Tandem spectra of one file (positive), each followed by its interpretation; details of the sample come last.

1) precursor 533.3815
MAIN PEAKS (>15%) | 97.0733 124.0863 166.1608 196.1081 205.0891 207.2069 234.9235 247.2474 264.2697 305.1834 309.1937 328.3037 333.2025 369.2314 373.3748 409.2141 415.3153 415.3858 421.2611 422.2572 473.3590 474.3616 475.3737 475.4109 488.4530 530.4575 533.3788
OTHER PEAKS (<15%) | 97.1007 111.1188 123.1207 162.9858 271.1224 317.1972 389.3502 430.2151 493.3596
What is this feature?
Precursor loses C2H4O2 to 473.3590. Low-mass fragments fit 97.1007 C7H13+. Observed at 10.1 min.

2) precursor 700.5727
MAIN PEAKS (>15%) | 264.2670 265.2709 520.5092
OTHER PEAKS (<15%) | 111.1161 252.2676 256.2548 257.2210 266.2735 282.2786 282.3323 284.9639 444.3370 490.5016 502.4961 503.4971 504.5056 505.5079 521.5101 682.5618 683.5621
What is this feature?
A weak lead: HexCer 34:1;O2, C40H77NO8, [M+H]+. (p = 0.60). Observed at 10.1 min.
Peak assignments: 682.5618 C40H76NO7+ loss of H2O | 520.5092 C34H66NO2+ loss of C6H12O6 | 502.4961 C34H64NO+ loss of C6H14O7 | 282.2786 C18H36NO+ | 264.2670 C18H34N+ | 252.2676 C17H34N+

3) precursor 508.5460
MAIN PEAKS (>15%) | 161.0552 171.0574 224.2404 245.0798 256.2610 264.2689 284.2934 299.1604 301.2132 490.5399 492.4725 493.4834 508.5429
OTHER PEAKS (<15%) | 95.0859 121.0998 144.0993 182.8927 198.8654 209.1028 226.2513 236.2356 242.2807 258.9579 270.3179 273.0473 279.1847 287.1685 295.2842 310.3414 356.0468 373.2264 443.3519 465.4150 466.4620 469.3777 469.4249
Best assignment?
Ion formula probably C34H70NO+. This spectrum alone may not be enough to confirm it. Much of the strong signal is not assigned to this ion. Observed at 10.4 min.

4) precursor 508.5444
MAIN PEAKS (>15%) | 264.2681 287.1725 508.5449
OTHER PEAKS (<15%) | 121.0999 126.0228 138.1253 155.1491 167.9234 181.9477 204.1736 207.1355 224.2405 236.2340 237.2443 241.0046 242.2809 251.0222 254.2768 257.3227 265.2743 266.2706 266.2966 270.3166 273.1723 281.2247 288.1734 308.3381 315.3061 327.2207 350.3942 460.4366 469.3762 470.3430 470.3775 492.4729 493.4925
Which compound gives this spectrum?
Ion formula probably C34H70NO+. This spectrum alone may not be enough to confirm it. Observed at 10.5 min.

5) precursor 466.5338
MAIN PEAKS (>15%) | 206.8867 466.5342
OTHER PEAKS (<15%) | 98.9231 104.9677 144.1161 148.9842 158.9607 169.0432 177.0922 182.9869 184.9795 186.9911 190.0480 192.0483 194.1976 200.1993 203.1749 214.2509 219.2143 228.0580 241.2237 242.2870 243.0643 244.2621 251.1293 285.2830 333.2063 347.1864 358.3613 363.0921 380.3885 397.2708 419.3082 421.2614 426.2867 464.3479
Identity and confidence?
Ion formula probably C32H68N+. A better scan would help confirm this. Much of the strong signal is not assigned to this ion. Observed at 11.1 min.

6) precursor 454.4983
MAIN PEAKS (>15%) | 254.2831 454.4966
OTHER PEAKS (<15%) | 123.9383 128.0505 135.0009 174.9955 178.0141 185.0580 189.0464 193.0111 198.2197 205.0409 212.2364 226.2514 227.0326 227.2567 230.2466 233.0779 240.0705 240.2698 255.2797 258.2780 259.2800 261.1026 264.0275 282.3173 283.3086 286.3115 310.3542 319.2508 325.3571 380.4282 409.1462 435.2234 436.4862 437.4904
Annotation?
Ion C30H64NO+, likely [M+H]+ of C30H63NO; structure open. A better scan would help confirm this. (p = 0.73). Observed at 11.5 min.
Chance of each structure for C30H63NO [M+H]+: N-tetradecylhexadecan-1-amine oxide, CCCCCCCCCCCCCCCC[NH+]([O-])CCCCCCCCCCCCCC, p=18% | N-ethyl-N-tetradecyltetradecan-1-amine oxide, CCCCCCCCCCCCCC[N+]([O-])(CC)CCCCCCCCCCCCCC, p=8% | other, p=74%
Peak assignments: 454.4966 C30H64NO+ (precursor) | 436.4862 C30H62N+ loss of H2O | 258.2780 C16H36NO+ loss of C14H28 | 254.2831 C17H36N+ | 230.2466 C14H32NO+ | 226.2514 C15H32N+ | 212.2364 C14H30N+ | 198.2197 C13H28N+

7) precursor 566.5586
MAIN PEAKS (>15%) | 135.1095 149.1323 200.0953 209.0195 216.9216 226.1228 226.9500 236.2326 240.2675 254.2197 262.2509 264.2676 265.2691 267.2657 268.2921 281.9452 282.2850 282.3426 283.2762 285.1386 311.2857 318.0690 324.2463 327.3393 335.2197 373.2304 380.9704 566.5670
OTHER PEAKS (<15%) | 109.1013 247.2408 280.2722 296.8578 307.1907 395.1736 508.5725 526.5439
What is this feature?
Low-mass fragments fit 149.1323 C11H17+, 109.1013 C8H13+. Observed at 11.5 min.

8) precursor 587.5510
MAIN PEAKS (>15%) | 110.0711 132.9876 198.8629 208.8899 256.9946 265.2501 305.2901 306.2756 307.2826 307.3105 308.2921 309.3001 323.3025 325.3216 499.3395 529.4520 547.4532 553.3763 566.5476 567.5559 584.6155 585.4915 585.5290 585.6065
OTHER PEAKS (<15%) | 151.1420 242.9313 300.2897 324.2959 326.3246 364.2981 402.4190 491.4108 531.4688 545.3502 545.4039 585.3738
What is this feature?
Ion formula probably C38H71N2O2+. A better scan would help confirm this. Much of the strong signal is not assigned to this ion. Observed at 11.6 min.

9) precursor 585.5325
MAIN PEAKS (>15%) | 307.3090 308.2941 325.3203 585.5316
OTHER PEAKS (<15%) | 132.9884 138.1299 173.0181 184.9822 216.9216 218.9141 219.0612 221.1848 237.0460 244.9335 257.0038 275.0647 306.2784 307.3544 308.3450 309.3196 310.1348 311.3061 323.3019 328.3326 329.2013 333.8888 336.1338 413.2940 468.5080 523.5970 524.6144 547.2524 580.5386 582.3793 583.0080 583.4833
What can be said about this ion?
Ion formula probably C38H69N2O2+. (p = 0.61). Observed at 12.4 min.
Chance of each structure for C38H68N2O2 [M+H]+: CCCCCC=CCC=CCCCCCCCC(=O)NCCNC(=O)CCCCCCCC=CCC=CCCCCC, p=15% | other, p=85%
Peak assignments: 585.5316 C38H69N2O2+ (precursor) | 325.3203 C20H41N2O+ | 311.3061 C19H39N2O+ | 308.2941 C20H38NO+ | 307.3090 C20H39N2+ | 306.2784 C20H36NO+

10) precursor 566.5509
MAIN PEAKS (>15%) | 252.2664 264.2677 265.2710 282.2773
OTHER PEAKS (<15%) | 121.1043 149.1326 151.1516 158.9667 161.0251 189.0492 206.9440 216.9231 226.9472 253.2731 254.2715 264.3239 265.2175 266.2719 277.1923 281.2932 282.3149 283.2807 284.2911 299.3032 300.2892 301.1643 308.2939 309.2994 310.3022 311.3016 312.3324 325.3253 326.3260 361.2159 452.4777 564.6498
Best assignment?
A weak lead: Cer 36:1;O2, C36H71NO3, [M+H]+. (p = 0.68). Observed at 12.4 min.
Peak assignments: 452.4777 C30H62NO+ loss of C6H10O2 | 308.2939 C20H38NO+ | 300.2892 C18H38NO2+ | 282.3149 C19H40N+ | 282.2773 C18H36NO+ | 264.2677 C18H34N+ | 252.2664 C17H34N+

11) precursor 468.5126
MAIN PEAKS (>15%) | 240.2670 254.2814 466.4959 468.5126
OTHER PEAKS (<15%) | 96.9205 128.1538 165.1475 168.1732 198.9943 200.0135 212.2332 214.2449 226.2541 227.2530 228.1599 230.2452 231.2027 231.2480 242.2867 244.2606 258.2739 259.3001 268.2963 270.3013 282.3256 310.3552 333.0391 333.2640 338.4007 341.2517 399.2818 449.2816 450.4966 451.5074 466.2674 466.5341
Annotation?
Ion formula probably C31H66NO+. A better scan would help confirm this. Observed at 12.9 min.

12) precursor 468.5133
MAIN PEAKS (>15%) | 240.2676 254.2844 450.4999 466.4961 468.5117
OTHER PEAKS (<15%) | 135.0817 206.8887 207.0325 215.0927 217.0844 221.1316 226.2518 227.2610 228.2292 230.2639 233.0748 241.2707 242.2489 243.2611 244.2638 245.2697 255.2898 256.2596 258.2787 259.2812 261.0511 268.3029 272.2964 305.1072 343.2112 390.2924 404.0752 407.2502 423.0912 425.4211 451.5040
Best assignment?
Ion formula probably C31H66NO+. A better scan would help confirm this. Observed at 12.9 min.

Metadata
Species: Homo sapiens
MS platform: maXis
Sample metadata: material: cystic fibrosis sputum; clinical group: cystic fibrosis; treatment: culture in medium at set pH; dose: pH 5
Dataset: WinCF pH Experiment Dec 2015
Repository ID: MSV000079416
